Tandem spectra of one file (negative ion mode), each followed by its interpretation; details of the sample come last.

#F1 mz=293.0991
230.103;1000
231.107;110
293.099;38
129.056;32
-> Tentative formulas, best first: C10H17N2O8-, score 0.81. Top candidate: [M-H]- of C10H18N2O8.

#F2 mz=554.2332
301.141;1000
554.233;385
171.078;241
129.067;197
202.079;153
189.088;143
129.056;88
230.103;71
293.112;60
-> Tentative formulas, best first: C29H36N3O6S-, score 0.62. Top candidate: [M-H]- of C29H37N3O6S. Under C29H36N3O6S-: assigned ions: 301.141 C13H21N2O6-, 293.112 C18H17N2S-, 230.103 C10H16NO5-, 189.088 C7H13N2O4-, 171.078 C7H11N2O3-, 129.067 C5H9N2O2-, 129.056 C6H9O3-.

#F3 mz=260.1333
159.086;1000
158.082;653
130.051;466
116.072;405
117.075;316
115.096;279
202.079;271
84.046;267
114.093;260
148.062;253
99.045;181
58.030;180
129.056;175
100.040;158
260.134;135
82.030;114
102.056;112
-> C11H19N2O5-; most likely C11H20N2O5 as [M-H]-. No structure assigned. Likely class: Carboxylic acids and derivatives. The selected precursor is its M+1 isotope peak. Estimated probability 0.91.

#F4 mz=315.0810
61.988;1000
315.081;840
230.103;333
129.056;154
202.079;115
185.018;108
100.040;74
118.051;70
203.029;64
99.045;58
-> By mass alone: 129.056 C6H9O3-, 118.051 C4H8NO3-, 100.040 C4H6NO2-, 99.045 C5H7O2-.

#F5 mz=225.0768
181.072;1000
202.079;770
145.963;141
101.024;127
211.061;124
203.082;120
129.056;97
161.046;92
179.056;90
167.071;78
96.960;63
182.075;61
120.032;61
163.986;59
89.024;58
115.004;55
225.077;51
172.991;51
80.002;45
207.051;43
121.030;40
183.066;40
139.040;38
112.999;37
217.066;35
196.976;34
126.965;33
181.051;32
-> C11H13O5-; most likely C11H14O5 as [M-H]-. No structure assigned. Some main peaks are unassigned, so the spectrum may be mixed.

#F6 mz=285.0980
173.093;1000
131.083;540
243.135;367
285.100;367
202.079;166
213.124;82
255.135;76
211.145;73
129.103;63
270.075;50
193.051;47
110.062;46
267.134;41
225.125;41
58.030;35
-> Ion formula probably C13H17O7-.

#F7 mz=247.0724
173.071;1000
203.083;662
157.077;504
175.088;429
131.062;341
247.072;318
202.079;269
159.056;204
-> C12H11N2O4-; most likely C12H12N2O4 as [M-H]-. No structure assigned. Estimated probability 0.76.
Peaks:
  m/z 131.062 C8H7N2-
  m/z 157.077 C10H9N2-
  m/z 159.056 C9H7N2O-
  m/z 173.071 C10H9N2O-
  m/z 175.088 C10H11N2O-
  m/z 203.083 C11H11N2O2-
  m/z 247.072 C12H11N2O4- precursor

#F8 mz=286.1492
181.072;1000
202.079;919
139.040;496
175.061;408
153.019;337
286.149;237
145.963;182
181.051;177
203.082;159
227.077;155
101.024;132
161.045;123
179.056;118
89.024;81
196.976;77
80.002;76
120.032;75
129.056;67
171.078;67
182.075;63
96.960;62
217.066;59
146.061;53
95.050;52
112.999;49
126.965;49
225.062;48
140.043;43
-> Ion formula C13H21N2O5-; adduct and structure open. The selected precursor is its M+1 isotope peak.

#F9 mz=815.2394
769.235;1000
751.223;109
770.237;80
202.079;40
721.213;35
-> Ion formula probably C39H43O19-. Estimated probability 0.50.
Peaks:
  m/z 751.223 C38H39O16-
  m/z 769.235 C38H41O17-

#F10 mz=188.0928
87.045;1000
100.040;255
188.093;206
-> Ion formula C8H14NO4-; adduct and structure open. Likely class: Carboxylic acids and derivatives. Estimated probability 1.00.
Peaks:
  m/z 87.045 C4H7O2-
  m/z 100.040 C4H6NO2-
  m/z 188.093 C8H14NO4- precursor

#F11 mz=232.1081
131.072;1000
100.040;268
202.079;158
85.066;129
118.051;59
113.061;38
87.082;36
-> By mass alone: 100.040 C4H6NO2-, 85.066 C5H9O-.

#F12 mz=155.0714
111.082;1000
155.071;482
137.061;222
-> C8H11O3-; most likely C8H12O3 as [M-H]-. No structure assigned. Estimated probability 0.92.
Peaks:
  m/z 111.082 C7H11O-
  m/z 137.061 C8H9O2-
  m/z 155.071 C8H11O3- precursor

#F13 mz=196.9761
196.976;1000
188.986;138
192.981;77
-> Ion formula C4H5O7S-; adduct and structure open. A better scan would help confirm this.

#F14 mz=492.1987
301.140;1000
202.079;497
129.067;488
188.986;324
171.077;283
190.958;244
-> By mass alone: 171.077 C7H11N2O3-, 129.067 C5H9N2O2-.

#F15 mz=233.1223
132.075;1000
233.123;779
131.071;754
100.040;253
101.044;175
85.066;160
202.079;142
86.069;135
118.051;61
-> Ion formula probably C10H18NO5-. The selected precursor is its M+1 isotope peak.

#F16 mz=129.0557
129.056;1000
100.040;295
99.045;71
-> Ion formula C6H9O3-; adduct and structure open. May be an in-source fragment.

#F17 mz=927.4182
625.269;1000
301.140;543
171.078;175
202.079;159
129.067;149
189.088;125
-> By mass alone: 171.078 C7H11N2O3-, 129.067 C5H9N2O2-.

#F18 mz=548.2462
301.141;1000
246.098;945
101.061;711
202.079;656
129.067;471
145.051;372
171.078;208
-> Tentative formulas, best first: C23H38N3O12-, score 0.28. By mass alone: 171.078 C7H11N2O3-, 145.051 C6H9O4-, 129.067 C5H9N2O2-, 101.061 C5H9O2-.

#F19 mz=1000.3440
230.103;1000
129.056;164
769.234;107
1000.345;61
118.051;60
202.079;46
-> By mass alone: 129.056 C6H9O3-, 118.051 C4H8NO3-.
